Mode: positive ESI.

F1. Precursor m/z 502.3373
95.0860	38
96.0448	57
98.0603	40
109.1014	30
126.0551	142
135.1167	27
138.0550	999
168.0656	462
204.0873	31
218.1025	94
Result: Small ions: 168.0656 C8H10NO3+, 138.0550 C7H8NO2+, 126.0551 C6H8NO2+, 96.0448 C5H6NO+. No formula scored well. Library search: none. Retention 6.7 min.

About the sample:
Organism or sample type: Calothrix sp. PCC 6303
Acquired on: Q Exactive HF
Run details: material: culture supernatant; setting: shaking flask culture; extract: solid phase extraction
Title: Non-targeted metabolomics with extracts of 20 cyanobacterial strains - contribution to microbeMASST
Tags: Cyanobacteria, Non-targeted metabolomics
